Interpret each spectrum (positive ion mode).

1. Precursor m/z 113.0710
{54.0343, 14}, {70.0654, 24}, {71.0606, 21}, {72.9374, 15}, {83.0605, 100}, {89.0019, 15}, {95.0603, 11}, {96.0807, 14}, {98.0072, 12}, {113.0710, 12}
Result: Losses from the precursor: H2O to 95.0603, CH2O to 83.0605, C2H2O to 71.0606, HNCO to 70.0654. Assigned ions: 83.0605 C4H7N2+, 70.0654 C4H8N+. Ion C5H9N2O+, likely [M+H]+ of C5H8N2O; structure open. (p = 0.77). It comes off at 5.7 min.

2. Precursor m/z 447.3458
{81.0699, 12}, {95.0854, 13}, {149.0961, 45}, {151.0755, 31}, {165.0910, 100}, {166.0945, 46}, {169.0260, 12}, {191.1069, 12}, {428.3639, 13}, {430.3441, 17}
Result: Tentative composition C28H47O4+. A better scan would help confirm this. (p = 0.72). It comes off at 5.7 min.

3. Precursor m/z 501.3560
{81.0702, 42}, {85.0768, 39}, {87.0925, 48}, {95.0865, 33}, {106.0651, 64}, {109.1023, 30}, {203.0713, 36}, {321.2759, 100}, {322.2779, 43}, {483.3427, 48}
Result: By mass alone: 109.1023 C8H13+, 106.0651 C7H8N+, 95.0865 C7H11+, 87.0925 C4H11N2+, 85.0768 C4H9N2+, 81.0702 C6H9+. No confident formula. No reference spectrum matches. It comes off at 5.7 min.

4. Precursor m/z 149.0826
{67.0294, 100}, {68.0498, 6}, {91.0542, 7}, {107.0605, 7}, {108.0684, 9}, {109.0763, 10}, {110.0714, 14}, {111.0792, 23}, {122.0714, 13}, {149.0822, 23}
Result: Losses from the precursor: HCN to 122.0714. Fragment formulas: 122.0714 C6H8N3+, 110.0714 C5H8N3+, 109.0763 C6H9N2+, 67.0294 C3H3N2+. Ion C7H9N4+, likely [M+H]+ of C7H8N4; structure open. (p = 0.78). It comes off at 5.7 min.
Candidates for C7H8N4 [M+H]+, with the chance of each: (2,6-dimethylpyrimidin-4-yl)cyanamide, Cc1cc(NC#N)nc(C)n1: 0.40; (4,6-Dimethylpyrimidin-2-yl)cyanamide, Cc1cc(C)nc(NC#N)n1: 0.14; 5,7-dimethyl-[1,2,4]triazolo[1,5-a]pyrimidine, Cc1cc(C)n2ncnc2n1: 0.10; not listed: 0.36

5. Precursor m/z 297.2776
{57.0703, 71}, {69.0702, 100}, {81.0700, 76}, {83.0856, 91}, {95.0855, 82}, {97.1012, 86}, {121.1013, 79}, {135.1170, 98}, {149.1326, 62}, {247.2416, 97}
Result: Fragment formulas: 247.2416 C18H31+, 135.1170 C10H15+, 69.0702 C5H9+. A weak lead: FA 18:1 methyl ester, C19H36O2, [M+H]+. (p = 0.65). It comes off at 5.7 min.

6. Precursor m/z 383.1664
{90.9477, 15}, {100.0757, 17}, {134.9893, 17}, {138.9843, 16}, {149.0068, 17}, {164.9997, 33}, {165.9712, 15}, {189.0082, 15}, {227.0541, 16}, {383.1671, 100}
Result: Probably not a sample metabolite as such: iron adduct ion, FeC14H35N2O4S+. (p = 0.77). It comes off at 5.6 min.

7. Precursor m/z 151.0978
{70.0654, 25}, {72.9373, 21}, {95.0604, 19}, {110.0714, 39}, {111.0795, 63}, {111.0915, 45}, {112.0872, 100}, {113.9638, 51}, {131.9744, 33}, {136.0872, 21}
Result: Fragments: 112.0872 C5H10N3+, 111.0915 C6H11N2+. Tentative composition C7H11N4+. (p = 0.52). It comes off at 5.7 min.

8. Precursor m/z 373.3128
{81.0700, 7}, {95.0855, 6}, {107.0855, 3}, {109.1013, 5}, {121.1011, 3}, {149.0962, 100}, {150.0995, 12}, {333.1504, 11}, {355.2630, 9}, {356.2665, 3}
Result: By mass alone: 95.0855 C7H11+, 81.0700 C6H9+. No confident formula. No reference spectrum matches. It comes off at 5.6 min.

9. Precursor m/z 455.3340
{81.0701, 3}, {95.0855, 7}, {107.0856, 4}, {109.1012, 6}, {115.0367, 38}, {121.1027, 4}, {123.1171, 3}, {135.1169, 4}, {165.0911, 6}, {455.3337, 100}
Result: Peaks explained: 115.0367 C3H8NaO3+, 109.1012 C8H13+, 95.0855 C7H11+. Ion C24H48NaO6+, likely [M+Na]+ of C24H48O6; structure open. (p = 0.70). It comes off at 5.5 min.

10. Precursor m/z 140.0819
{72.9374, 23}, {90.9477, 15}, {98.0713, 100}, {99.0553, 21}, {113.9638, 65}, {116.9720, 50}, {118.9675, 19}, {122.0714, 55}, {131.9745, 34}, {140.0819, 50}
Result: Losses from the precursor: H2O to 122.0714, C2H2O to 98.0713. Assigned ions: 122.0714 C6H8N3+, 98.0713 C4H8N3+. Ion C6H10N3O+, likely [M+H]+ of C6H9N3O; structure open. It comes off at 5.6 min.

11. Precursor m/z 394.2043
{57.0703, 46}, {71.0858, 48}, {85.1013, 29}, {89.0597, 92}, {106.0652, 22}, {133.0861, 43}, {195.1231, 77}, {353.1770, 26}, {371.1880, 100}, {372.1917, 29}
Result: By mass alone: 106.0652 C7H8N+, 89.0597 C4H9O2+, 85.1013 C6H13+, 71.0858 C5H11+, 57.0703 C4H9+. No confident formula. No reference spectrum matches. It comes off at 5.6 min.

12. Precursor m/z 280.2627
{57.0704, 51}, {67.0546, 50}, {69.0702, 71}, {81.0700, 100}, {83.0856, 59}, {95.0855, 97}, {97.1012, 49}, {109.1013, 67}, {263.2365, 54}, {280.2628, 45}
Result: Losses from the precursor: NH3 to 263.2365. Fragment formulas: 109.1013 C8H13+, 95.0855 C7H11+, 81.0700 C6H9+, 69.0702 C5H9+. A weak lead: FA 18:2 amide, C18H33NO, [M+H]+. (p = 0.66). It comes off at 5.6 min.

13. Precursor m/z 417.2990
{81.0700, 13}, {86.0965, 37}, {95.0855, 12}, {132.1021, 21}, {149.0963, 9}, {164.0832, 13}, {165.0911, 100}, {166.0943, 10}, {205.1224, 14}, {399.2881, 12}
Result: Losses from the precursor: H2O to 399.2881. By mass alone: 95.0855 C7H11+, 86.0965 C5H12N+, 81.0700 C6H9+. No confident formula. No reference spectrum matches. It comes off at 5.7 min.

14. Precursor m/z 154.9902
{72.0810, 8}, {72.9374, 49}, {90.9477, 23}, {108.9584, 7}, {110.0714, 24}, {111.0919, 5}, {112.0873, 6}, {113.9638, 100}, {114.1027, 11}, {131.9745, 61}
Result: Probably not a sample metabolite as such: iron adduct ion, FeC4H7N2O+. (p = 0.95). It comes off at 5.5 min.

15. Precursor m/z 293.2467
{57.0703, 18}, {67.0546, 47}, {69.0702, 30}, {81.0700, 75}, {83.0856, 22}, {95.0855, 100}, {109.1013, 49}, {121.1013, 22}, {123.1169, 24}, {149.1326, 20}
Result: Peaks explained: 109.1013 C8H13+, 95.0855 C7H11+, 81.0700 C6H9+, 67.0546 C5H7+. A weak lead: FA 18:3 methyl ester, C19H32O2, [M+H]+. (p = 0.58). It comes off at 5.6 min.

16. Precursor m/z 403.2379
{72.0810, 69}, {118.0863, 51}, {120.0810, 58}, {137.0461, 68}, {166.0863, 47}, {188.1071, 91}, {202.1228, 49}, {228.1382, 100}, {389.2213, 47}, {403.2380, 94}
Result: Tentative formulas, best first: C26H31N2O2+ (score 0.60, explains 90%). The first would be C26H30N2O2 as [M+H]+. Assuming C26H31N2O2+: fragment formulas: 228.1382 C15H18NO+, 188.1071 C12H14NO+, 120.0810 C8H10N+, 72.0810 C4H10N+. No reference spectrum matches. It comes off at 5.6 min.

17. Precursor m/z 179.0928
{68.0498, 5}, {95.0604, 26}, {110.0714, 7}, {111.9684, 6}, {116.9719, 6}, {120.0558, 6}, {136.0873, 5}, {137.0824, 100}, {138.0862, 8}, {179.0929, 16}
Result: Losses from the precursor: C2H2O to 137.0824. Fragments: 137.0824 C6H9N4+, 136.0873 C7H10N3+, 120.0558 C6H6N3+, 110.0714 C5H8N3+, 95.0604 C5H7N2+, 68.0498 C4H6N+. Ion C8H11N4O+, likely [M+H]+ of C8H10N4O; structure open. (p = 0.84). It comes off at 5.7 min.

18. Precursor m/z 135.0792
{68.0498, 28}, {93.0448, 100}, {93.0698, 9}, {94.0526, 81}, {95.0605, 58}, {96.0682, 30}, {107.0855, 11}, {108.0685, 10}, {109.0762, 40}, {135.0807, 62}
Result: Losses from the precursor: CO to 107.0855. By mass alone: 107.0855 C8H11+, 95.0605 C5H7N2+, 93.0698 C7H9+, 93.0448 C5H5N2+, 68.0498 C4H6N+. No confident formula. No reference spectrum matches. It comes off at 5.6 min.

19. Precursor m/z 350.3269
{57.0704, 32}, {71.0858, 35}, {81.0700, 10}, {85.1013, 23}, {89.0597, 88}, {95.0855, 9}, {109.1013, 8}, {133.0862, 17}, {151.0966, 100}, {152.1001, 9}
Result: Tentatively 2-[2-(2-tridecoxyethoxy)ethoxy]ethanol, CCCCCCCCCCCCCOCCOCCOCCO or a related isomer (C19H40O4, [M+NH4]+). Class: Organooxygen compounds. (p = 0.58). It comes off at 5.6 min.
Candidates for C19H40O4 [M+NH4]+, with the chance of each: 2-[2-(2-tridecoxyethoxy)ethoxy]ethanol, CCCCCCCCCCCCCOCCOCCOCCO: 0.58; 2-[2-[2-(11-methyldodecoxy)ethoxy]ethoxy]ethanol, CC(C)CCCCCCCCCCOCCOCCOCCO: 0.07; not listed: 0.35

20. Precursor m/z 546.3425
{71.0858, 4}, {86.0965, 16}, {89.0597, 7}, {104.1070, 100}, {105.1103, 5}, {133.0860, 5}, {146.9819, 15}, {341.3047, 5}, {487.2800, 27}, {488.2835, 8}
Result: Tentative composition C31H48NO7+. The call may need more than this one scan. (p = 0.58). It comes off at 5.5 min.

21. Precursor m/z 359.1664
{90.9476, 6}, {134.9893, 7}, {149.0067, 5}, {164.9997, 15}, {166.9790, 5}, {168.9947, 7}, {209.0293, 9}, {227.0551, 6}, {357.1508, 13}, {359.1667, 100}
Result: Probably not a sample metabolite as such: iron adduct ion, FeC17H34NOCl+. A better scan would help confirm this. (p = 0.80). It comes off at 5.7 min.

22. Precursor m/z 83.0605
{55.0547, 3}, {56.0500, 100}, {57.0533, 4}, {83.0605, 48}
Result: Losses from the precursor: HCN to 56.0500. Ion C4H7N2+, likely [M+H]+ of C4H6N2; structure open. (p = 0.83). It comes off at 5.5 min.
Candidates for C4H6N2 [M+H]+, with the chance of each: Fomepizole, Cc1cn[nH]c1: 0.15; 4-methylimidazole, Cc1cnc[nH]1: 0.08; 1-Methylimidazole, Cn1ccnc1: 0.08; 2-Methylimidazole, Cc1ncc[nH]1: 0.04; not listed: 0.65

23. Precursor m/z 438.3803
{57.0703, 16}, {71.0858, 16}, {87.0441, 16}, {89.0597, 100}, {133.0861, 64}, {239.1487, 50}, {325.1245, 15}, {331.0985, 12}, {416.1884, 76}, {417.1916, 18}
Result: Ion C23H52NO6+, likely [M+NH4]+ of C23H48O6; structure open. Class: Organooxygen compounds. A better scan would help confirm this. (p = 0.91). It comes off at 5.6 min.
Candidates for C23H48O6 [M+NH4]+, with the chance of each: 2-[2-[2-[2-(2-tridecoxyethoxy)ethoxy]ethoxy]ethoxy]ethanol, CCCCCCCCCCCCCOCCOCCOCCOCCOCCO: 0.30; not listed: 0.70

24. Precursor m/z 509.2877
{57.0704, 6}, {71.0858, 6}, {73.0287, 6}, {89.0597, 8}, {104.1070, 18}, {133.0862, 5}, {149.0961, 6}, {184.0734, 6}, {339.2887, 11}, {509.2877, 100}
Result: By mass alone: 104.1070 C5H14NO+, 89.0597 C4H9O2+, 73.0287 C3H5O2+, 71.0858 C5H11+, 57.0704 C4H9+. No confident formula. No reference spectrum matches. It comes off at 5.7 min.

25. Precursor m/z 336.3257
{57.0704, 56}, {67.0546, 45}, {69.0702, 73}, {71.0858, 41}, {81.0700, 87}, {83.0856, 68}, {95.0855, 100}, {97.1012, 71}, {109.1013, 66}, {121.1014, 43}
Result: Main product ions: 109.1013 C8H13+, 97.1012 C7H13+, 95.0855 C7H11+, 83.0856 C6H11+, 81.0700 C6H9+, 69.0702 C5H9+. A weak lead: FA 22:2 amide, C22H41NO, [M+H]+. (p = 0.61). It comes off at 5.6 min.

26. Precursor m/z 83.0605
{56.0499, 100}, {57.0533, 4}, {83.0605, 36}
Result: Losses from the precursor: HCN to 56.0499. Ion C4H7N2+, likely [M+H]+ of C4H6N2; structure open. (p = 0.95). It comes off at 5.7 min.
Candidates for C4H6N2 [M+H]+, with the chance of each: Fomepizole, Cc1cn[nH]c1: 0.39; 4-methylimidazole, Cc1cnc[nH]1: 0.09; not listed: 0.52

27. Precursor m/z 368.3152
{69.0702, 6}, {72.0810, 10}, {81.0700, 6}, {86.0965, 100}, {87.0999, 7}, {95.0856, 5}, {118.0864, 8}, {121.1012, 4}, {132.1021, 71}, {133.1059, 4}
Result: Peaks explained: 132.1021 C6H14NO2+, 86.0965 C5H12N+. A weak lead: FA 16:1 amide of leucine, C22H41NO3, [M+H]+. (p = 0.66). It comes off at 5.7 min.

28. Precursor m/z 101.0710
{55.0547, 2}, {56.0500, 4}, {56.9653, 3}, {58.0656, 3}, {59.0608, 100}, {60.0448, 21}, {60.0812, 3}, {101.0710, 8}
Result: Losses from the precursor: C2H2O to 59.0608. Fragments: 60.0448 C2H6NO+, 59.0608 C2H7N2+. Ion C4H9N2O+, likely [M+H]+ of C4H8N2O; structure open. (p = 0.79). It comes off at 5.6 min.
Candidates for C4H8N2O [M+H]+, with the chance of each: N-(1-aminoethenyl)acetamide, C=C(N)NC(C)=O: 0.19; N-(methyliminomethyl)acetamide, CN=CNC(C)=O: 0.07; not listed: 0.74

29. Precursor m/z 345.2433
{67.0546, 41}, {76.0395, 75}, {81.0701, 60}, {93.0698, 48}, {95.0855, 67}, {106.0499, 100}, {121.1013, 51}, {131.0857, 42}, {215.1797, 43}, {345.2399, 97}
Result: Fragment formulas: 121.1013 C9H13+, 95.0855 C7H11+, 93.0698 C7H9+, 81.0701 C6H9+. Tentative composition C22H33O3+. (p = 0.78). It comes off at 5.5 min.

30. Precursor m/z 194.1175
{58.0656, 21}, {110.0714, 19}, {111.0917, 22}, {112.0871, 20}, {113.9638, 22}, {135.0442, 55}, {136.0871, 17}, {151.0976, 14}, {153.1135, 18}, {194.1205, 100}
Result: Losses from the precursor: C3H9N to 135.0442. By mass alone: 58.0656 C3H8N+. No confident formula. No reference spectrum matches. It comes off at 5.7 min.

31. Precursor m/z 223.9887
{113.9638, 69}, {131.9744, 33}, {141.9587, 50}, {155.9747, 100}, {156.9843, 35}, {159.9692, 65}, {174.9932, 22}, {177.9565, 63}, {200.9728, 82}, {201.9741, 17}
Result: Likely inorganic or metal-containing ion. (p = 0.80). It comes off at 5.6 min.

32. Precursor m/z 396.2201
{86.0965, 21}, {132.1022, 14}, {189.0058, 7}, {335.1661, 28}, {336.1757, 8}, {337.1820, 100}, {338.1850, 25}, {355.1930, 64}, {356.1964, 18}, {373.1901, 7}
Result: By mass alone: 86.0965 C5H12N+. Tentative formulas, best first: C21H34NO4S+ (score 0.35, explains 74%). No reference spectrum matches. It comes off at 5.5 min.

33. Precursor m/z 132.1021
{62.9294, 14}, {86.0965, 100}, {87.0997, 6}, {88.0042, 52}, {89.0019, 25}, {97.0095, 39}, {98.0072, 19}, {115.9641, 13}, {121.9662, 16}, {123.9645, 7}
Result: Losses from the precursor: CH2O2 to 86.0965. Ion C6H14NO2+, likely [M+H]+ of C6H13NO2; structure open. Some main peaks are unassigned, so the spectrum may be mixed. It comes off at 5.7 min.

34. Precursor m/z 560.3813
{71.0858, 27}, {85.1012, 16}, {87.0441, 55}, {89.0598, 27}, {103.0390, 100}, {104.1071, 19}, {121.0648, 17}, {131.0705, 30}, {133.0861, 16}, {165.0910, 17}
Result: Assigned ions: 131.0705 C6H11O3+, 103.0390 C4H7O3+, 89.0598 C4H9O2+, 87.0441 C4H7O2+. Tentatively CCCCCCCCCc1ccc(OCCOCCOCCOCCOCCOCCOCC(=O)O)cc1 or a related isomer (C29H50O9, [M+NH4]+). (p = 0.52). It comes off at 5.5 min.
Candidates for C29H50O9 [M+NH4]+, with the chance of each: CCCCCCCCCc1ccc(OCCOCCOCCOCCOCCOCCOCC(=O)O)cc1: 0.36; CCC(C)CCC(CC)c1ccc(OCCOCCOCCOCCOCCOCCOCC(=O)O)cc1: 0.08; not listed: 0.56

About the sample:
Sample origin: Mus musculus
Instrument: Q-Exactive
Preparation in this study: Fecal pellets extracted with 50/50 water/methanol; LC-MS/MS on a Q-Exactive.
Medium: high-fat diet
Genotype: LDLR knockout
Latitude and longitude as deposited: 32.84 N, 117.26 W
Dose: 8 weeks
Extract: 50/50 water/methanol
Time: collection 3
Cage: 3
Setting: On counter
Treatment: room air control
Material: feces
Project: Mouse Fecal Metabolites
